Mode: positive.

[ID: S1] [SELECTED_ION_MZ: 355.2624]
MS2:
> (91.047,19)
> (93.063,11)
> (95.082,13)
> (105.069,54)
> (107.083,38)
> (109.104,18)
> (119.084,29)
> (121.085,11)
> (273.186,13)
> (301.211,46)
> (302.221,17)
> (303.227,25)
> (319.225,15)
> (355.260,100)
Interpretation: Best ion formula, uncertain: C24H35O2+. This ion alone may not settle the call. Retention 17.5 min.

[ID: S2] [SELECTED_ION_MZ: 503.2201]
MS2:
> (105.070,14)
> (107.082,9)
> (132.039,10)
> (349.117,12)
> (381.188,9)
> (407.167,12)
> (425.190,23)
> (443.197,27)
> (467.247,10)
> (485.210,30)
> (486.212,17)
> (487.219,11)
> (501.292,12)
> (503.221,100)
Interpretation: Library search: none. Formula: undetermined. Losses from the precursor: H2O to 485.210, C2H4O2 to 443.197. Retention 17.5 min.

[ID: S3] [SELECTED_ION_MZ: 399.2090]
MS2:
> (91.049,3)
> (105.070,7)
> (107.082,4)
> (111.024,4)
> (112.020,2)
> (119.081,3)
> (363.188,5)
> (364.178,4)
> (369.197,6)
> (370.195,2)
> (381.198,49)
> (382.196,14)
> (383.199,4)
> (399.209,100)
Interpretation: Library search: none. Tentative formulas, best first: C23H28FN2O3+ 0.10. Losses from the precursor: H2O to 381.198, CH2O to 369.197. Retention 17.6 min.

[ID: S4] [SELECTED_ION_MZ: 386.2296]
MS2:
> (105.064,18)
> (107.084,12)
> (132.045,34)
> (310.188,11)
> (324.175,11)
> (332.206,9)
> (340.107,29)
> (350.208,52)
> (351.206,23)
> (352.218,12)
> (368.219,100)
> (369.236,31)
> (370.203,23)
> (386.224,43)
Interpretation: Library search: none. Formula: undetermined. Losses from the precursor: H2O to 368.219, 2 H2O to 350.208. Small ions: 105.064 C3H9N2O2+. Retention 17.6 min.

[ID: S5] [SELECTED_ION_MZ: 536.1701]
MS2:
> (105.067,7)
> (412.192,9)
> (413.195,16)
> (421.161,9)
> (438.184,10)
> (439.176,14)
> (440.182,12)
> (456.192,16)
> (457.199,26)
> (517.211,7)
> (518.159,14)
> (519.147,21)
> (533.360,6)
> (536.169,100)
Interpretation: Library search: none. Tentative formulas, best first: C27H31NNaO7S+ 0.57; C24H30N3O9S+ 0.34. If C27H31NNaO7S+: fragment formulas: 519.147 C27H28NaO7S+, 518.159 C27H29NNaO6S+, 457.199 C27H30NaO5+. Losses from the precursor: H2O to 518.159. Retention 17.6 min.

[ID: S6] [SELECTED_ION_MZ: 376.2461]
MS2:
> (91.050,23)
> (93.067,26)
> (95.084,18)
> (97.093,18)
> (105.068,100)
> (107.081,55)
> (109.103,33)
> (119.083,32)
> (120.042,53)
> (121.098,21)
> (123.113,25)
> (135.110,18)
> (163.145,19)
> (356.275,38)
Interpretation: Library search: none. Formula: undetermined. Small ions: 135.110 C5H15N2O2+. Retention 17.8 min.

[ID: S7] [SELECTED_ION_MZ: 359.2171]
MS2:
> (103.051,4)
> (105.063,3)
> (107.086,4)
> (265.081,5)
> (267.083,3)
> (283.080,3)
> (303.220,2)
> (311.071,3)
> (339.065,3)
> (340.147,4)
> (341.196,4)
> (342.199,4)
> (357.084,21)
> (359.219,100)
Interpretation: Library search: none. Formula: undetermined. Small ions: 107.086 C8H11+, 105.063 C3H9N2O2+. Retention 17.8 min.

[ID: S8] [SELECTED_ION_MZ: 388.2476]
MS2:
> (105.067,43)
> (107.084,8) (C8H11+)
> (119.083,28) (C9H11+)
> (132.044,50) (C8H6NO+)
> (133.098,9)
> (150.056,18) (C8H8NO2+)
> (294.182,8) (C20H24NO+ (C3H10O3 lost))
> (298.178,38) (C19H24NO2+ (C4H10O2 lost))
> (299.181,7)
> (312.194,100) (C20H26NO2+ (C3H8O2 lost))
> (313.198,24)
> (352.224,9) (C23H30NO2+ (2 H2O lost))
> (370.236,28) (C23H32NO3+ (H2O lost))
> (388.247,11) (C23H34NO4+ precursor)
Interpretation: Best ion formula, uncertain: C23H34NO4+. Confidence 0.58. Retention 17.9 min.

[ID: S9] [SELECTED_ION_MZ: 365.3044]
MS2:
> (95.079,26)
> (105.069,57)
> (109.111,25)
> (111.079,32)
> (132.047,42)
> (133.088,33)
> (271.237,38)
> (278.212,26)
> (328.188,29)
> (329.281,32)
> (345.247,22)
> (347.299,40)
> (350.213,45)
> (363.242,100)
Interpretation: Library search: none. Formula: undetermined. Losses from the precursor: 2 H2O to 329.281. Retention 17.9 min.

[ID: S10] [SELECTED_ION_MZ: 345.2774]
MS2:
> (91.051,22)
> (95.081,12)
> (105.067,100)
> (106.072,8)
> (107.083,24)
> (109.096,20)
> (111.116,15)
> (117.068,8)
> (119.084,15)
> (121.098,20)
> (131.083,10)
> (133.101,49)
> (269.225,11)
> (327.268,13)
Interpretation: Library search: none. Tentative formulas, best first: C21H38NaO2+ 0.13. Small ions: 111.116 C8H15+. Retention 18.0 min.

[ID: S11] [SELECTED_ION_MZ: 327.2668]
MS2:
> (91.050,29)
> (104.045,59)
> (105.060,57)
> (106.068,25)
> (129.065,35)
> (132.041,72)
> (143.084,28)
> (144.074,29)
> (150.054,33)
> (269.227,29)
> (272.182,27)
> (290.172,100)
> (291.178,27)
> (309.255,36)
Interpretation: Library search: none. Formula: undetermined. Losses from the precursor: H2O to 309.255. Retention 18.0 min.

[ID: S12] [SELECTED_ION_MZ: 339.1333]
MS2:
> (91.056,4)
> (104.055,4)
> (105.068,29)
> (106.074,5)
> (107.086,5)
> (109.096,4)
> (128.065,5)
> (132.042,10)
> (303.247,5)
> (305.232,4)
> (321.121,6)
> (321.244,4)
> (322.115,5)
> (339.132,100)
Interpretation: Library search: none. Formula: undetermined. Losses from the precursor: H2O to 321.121. Small ions: 107.086 C8H11+. Retention 18.0 min.

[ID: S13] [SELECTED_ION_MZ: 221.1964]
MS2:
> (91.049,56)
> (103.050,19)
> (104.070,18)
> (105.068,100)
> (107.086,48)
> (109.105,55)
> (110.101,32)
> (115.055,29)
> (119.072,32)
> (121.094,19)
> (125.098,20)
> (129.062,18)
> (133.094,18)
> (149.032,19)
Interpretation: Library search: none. Formula: undetermined. Small ions: 104.070 C4H10NO2+. Retention 18.0 min.

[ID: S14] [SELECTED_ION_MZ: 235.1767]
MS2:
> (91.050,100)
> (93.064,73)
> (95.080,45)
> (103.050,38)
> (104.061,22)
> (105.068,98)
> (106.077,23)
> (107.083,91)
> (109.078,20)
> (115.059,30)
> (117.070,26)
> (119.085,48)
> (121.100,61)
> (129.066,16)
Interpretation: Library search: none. Tentative formulas, best first: C9H23N4O3+ 0.11. Retention 18.1 min.

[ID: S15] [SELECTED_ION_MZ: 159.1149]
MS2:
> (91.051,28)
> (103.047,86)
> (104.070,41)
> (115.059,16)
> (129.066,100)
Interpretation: Best ion formula, uncertain: C10H16Na+. Much of the strong signal is not assigned to this ion. Retention 18.1 min.

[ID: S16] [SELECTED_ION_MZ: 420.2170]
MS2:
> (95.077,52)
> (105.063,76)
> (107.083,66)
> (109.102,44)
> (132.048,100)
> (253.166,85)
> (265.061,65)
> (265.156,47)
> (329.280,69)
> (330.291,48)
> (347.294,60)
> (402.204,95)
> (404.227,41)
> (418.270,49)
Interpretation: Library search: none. Formula: undetermined. Losses from the precursor: H2O to 402.204. Small ions: 109.102 C8H13+. Retention 18.2 min.

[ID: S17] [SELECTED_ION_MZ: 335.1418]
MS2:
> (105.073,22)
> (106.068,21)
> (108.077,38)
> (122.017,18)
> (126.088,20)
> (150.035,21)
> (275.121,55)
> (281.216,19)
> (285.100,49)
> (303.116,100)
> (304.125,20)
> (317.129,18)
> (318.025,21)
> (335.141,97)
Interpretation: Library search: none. Formula: undetermined. Losses from the precursor: H2O to 317.129, CH4O to 303.116, C2H4O2 to 275.121. Retention 18.2 min.

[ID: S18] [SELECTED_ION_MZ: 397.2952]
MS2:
> (95.080,16)
> (105.068,100) (C8H9+)
> (107.083,31) (C8H11+)
> (109.100,14) (C8H13+)
> (111.113,20)
> (119.085,21) (C9H11+)
> (121.099,22) (C9H13+)
> (131.085,14) (C10H11+)
> (133.100,34) (C10H13+)
> (269.220,21)
> (327.267,68)
> (328.269,15)
> (345.266,19) (C19H37O5+ (C4H4 lost))
> (361.269,23) (C23H37O3+ (2 H2O lost))
Interpretation: Best ion formula, uncertain: C23H41O5+. Confidence 0.60. Retention 18.3 min.
Possible structures for C23H40O5 [M+H]+ (probability): CC1CCC2C3(C)COC(C)(C)OC3CCC2(C)C12CCC(CO)(CCO)O2 19%; something else 81%

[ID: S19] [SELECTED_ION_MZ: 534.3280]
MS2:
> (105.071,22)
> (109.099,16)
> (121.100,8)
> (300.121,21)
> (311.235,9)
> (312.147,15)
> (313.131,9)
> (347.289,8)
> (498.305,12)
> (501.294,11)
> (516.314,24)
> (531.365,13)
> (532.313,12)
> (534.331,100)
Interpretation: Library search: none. Formula: undetermined. Losses from the precursor: H2O to 516.314, 2 H2O to 498.305. Retention 18.3 min.

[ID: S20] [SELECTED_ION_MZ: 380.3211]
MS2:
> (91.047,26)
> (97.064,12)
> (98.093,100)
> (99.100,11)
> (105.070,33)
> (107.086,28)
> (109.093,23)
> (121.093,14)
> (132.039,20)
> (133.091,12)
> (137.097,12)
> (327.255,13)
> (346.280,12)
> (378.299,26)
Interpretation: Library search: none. Formula: undetermined. Small ions: 107.086 C8H11+. Retention 18.3 min.

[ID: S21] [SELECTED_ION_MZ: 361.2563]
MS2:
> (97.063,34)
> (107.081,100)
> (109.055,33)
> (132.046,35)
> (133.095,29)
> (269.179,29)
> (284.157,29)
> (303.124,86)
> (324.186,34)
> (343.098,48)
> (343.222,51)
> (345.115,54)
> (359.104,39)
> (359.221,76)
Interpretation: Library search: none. Formula: undetermined. Small ions: 133.095 C5H13N2O2+. Retention 18.3 min.

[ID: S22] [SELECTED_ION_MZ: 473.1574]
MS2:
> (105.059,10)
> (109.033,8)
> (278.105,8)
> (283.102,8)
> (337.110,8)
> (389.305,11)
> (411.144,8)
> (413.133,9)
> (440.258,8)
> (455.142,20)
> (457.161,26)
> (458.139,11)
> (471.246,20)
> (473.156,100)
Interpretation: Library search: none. Formula: undetermined. Losses from the precursor: H2O to 455.142, C2H4O2 to 413.133. Retention 18.3 min.

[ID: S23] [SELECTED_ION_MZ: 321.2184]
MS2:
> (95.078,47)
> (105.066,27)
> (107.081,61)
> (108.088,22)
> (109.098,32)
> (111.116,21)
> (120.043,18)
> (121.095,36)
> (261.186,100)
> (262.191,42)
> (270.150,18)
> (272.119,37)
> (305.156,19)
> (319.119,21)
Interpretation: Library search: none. Formula: undetermined. Small ions: 121.095 C4H13N2O2+, 111.116 C8H15+. Retention 18.4 min.

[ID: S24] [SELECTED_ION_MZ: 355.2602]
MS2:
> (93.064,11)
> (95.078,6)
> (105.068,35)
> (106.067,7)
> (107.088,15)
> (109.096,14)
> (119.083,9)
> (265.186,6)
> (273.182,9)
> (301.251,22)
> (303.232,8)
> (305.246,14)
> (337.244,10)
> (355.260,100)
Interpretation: Composition C24H35O2+; not identified further. Possibly formed in the source. Retention 18.5 min.

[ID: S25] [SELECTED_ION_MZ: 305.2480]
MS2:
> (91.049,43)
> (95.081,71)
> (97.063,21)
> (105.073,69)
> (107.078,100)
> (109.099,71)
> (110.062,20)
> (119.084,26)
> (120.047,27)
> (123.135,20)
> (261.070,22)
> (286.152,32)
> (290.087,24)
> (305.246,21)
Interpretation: Best ion formula, uncertain: C20H33O2+. Much of the strong signal is not assigned to this ion. Retention 18.5 min.

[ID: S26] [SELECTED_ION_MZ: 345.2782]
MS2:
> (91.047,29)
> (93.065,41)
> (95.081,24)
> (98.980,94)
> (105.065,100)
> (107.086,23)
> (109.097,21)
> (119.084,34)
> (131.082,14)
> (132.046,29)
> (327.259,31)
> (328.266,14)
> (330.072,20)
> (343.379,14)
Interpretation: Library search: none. Formula: undetermined. Small ions: 107.086 C8H11+. Retention 18.6 min.

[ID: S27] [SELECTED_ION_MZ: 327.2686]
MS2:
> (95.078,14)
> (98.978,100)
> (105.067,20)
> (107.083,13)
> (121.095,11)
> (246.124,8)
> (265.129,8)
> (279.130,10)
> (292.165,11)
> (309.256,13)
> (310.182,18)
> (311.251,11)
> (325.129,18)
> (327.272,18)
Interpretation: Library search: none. Formula: undetermined. Losses from the precursor: H2O to 309.256. Small ions: 121.095 C4H13N2O2+. Retention 18.6 min.

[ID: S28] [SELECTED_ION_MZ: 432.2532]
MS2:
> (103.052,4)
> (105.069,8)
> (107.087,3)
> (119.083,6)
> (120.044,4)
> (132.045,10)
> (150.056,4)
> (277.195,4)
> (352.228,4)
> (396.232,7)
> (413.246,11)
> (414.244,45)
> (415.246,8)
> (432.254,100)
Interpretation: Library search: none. Tentative formulas, best first: C20H38N3O5S+ 0.39. Losses from the precursor: 2 H2O to 396.232. Small ions: 107.087 C8H11+. Retention 18.6 min.

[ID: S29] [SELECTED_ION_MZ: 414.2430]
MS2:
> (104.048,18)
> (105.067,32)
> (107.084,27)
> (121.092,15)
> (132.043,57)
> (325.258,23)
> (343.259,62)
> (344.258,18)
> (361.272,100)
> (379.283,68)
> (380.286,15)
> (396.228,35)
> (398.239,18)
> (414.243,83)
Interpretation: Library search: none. Formula: undetermined. Losses from the precursor: H2O to 396.228. Retention 18.6 min.

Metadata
Species: Streptomyces
Mass spectrometer: micrOTOF-Q II
Preparation in this study: Cultures in A1 liquid medium extracted with ethyl acetate; reverse phase C18 LC-MS on micrOTOF-Q II, electrospray positive mode.
Material: bacterial culture extract
Medium: A1 liquid medium
Setting: deep sea
Extract: ethyl acetate
Method: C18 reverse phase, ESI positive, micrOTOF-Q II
Insecticidal activity class: C
Title: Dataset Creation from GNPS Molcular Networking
Tags: Marine, Bacteria
